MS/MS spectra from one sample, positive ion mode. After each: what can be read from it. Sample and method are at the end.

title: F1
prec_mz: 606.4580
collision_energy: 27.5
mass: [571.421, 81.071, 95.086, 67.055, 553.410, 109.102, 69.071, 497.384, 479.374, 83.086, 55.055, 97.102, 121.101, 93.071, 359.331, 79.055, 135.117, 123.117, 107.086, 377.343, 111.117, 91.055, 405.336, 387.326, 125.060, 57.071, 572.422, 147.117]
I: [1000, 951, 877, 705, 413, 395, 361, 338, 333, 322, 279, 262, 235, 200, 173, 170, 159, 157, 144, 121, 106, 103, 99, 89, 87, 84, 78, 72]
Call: Best ion formula, uncertain: C32H64NO9+.
Peaks: 55.055 C4H7+; 57.071 C4H9+; 67.055 C5H7+; 69.071 C5H9+; 79.055 C6H7+; 81.071 C6H9+; 83.086 C6H11+; 91.055 C7H7+; 93.071 C7H9+; 95.086 C7H11+; 97.102 C7H13+; 107.086 C8H11+; 109.102 C8H13+; 111.117 C8H15+; 121.101 C9H13+; 123.117 C9H15+; 125.060 C7H9O2+; 135.117 C10H15+; 147.117 C11H15+; 479.374 C29H51O5+; 497.384 C29H53O6+; 553.410 C32H57O7+ (2 H2O + NH3 lost); 571.421 C32H59O8+ (H2O + NH3 lost)

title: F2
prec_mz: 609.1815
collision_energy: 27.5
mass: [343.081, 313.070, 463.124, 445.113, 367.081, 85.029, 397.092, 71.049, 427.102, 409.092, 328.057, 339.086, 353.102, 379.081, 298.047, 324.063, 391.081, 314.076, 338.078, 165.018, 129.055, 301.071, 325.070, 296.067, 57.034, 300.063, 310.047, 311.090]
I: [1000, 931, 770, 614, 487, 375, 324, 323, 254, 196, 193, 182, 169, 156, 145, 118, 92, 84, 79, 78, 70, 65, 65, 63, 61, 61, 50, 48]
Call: Tentatively COc1cc(-c2cc(=O)c3c(O)c(C4OC(CO)C(O)C(O)C4OC4OC(C)C(O)C(O)C4O)c(O)cc3o2)ccc1O or a related isomer (C28H32O15, [M+H]+). Likely class: Flavonoids.
Peaks: 57.034 C3H5O+; 71.049 C4H7O+; 85.029 C4H5O2+; 129.055 C6H9O3+; 165.018 C8H5O4+; 298.047 C16H10O6+•; 301.071 C16H13O6+; 313.070 C17H13O6+; 324.063 C18H12O6+•; 328.057 C17H12O7+•; 339.086 C19H15O6+; 343.081 C18H15O7+; 353.102 C20H17O6+; 367.081 C20H15O7+; 397.092 C21H17O8+; 427.102 C22H19O9+; 445.113 C22H21O10+; 463.124 C22H23O11+
Candidates for C28H32O15 [M+H]+, with the chance of each: COc1cc(-c2cc(=O)c3c(O)c(C4OC(CO)C(O)C(O)C4OC4OC(C)C(O)C(O)C4O)c(O)cc3o2)ccc1O: 8%; COc1ccc(-c2cc(=O)c3c(O)c(C4OC(CO)C(O)C(O)C4OC4OC(C)C(O)C(O)C4O)c(O)cc3o2)cc1O (in silico): 5%; COc1cc2oc(-c3ccc(O)c(O)c3)cc(=O)c2c(O)c1C1OC(CO)C(O)C(O)C1OC1OC(C)C(O)C(O)C1O: 3%; none of these: 84%

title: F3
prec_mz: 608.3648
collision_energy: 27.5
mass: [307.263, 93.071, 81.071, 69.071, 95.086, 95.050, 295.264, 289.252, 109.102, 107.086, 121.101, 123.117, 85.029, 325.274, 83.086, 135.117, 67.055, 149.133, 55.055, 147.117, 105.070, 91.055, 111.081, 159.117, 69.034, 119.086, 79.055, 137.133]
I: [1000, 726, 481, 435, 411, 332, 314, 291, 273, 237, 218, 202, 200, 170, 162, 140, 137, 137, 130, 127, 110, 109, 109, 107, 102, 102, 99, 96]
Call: Best ion formula, uncertain: C29H54NO12+.
Peaks: 55.055 C4H7+; 67.055 C5H7+; 69.034 C4H5O+; 69.071 C5H9+; 79.055 C6H7+; 81.071 C6H9+; 83.086 C6H11+; 85.029 C4H5O2+; 91.055 C7H7+; 93.071 C7H9+; 95.050 C6H7O+; 95.086 C7H11+; 105.070 C8H9+; 107.086 C8H11+; 109.102 C8H13+; 111.081 C7H11O+; 119.086 C9H11+; 121.101 C9H13+; 123.117 C9H15+; 135.117 C10H15+; 137.133 C10H17+; 147.117 C11H15+; 149.133 C11H17+; 159.117 C12H15+; 295.264 C19H35O2+; 307.263 C20H35O2+; 325.274 C20H37O3+

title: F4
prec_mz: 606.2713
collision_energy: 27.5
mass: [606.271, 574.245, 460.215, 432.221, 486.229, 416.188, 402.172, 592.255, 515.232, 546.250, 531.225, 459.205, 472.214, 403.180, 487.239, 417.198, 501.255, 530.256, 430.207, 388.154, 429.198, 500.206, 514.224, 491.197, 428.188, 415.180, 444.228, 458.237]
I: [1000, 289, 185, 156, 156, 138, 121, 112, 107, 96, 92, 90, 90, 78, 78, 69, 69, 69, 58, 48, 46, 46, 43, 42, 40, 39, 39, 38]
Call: Mass differences fit CH4O to 574.245, C2H4O2 to 546.250, C6H10O4 to 460.215.

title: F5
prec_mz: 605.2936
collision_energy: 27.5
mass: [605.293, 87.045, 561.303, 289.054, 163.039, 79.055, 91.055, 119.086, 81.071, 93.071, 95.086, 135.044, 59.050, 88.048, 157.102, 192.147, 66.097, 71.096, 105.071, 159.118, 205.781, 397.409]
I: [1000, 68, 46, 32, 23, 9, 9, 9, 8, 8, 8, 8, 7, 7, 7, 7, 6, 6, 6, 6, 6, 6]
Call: Best ion formula, uncertain: C30H46NaO11+.
Peaks: 59.050 C3H7O+; 79.055 C6H7+; 81.071 C6H9+; 87.045 C4H7O2+; 91.055 C7H7+; 93.071 C7H9+; 95.086 C7H11+; 105.071 C8H9+; 119.086 C9H11+; 135.044 C8H7O2+; 163.039 C9H7O3+; 289.054 C9H14NaO9+; 561.303 C29H46NaO9+ (CO2 lost); 605.293 precursor

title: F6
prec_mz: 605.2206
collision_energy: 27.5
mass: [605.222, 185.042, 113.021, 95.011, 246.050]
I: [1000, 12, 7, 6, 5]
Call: Best ion formula, uncertain: C28H38NaO13+.
Peaks: 95.011 C3H4NaO2+; 113.021 C3H6NaO3+; 185.042 C6H10NaO5+; 246.050 C11H11NaO5+•; 605.222 precursor

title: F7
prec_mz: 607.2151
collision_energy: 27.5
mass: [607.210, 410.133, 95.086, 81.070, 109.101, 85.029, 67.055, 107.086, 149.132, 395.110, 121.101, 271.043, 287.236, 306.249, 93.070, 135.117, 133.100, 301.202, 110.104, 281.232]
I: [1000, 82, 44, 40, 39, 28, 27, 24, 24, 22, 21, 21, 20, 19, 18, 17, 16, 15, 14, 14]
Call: By mass alone: 149.132 C11H17+, 135.117 C10H15+, 121.101 C9H13+, 109.101 C8H13+, 107.086 C8H11+, 95.086 C7H11+, 93.070 C7H9+, 85.029 C4H5O2+, 81.070 C6H9+.

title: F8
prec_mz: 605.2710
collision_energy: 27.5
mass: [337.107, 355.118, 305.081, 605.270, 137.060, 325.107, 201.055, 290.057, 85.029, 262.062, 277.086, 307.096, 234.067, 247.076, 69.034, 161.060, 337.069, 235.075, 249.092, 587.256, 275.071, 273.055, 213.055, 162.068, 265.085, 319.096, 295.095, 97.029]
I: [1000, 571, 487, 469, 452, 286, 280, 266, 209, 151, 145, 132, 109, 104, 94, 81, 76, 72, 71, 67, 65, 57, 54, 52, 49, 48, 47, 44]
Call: Candidate ion formulas, none certain: C30H41N2O11+, score 0.23. By mass alone: 137.060 C8H9O2+, 85.029 C4H5O2+.

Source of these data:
Study organism: Sagittaria trifolia
Acquired on: Q Exactive
Data set: Reference metabolome of Sagittaria trifolia, several tissues, redundant spectra removed
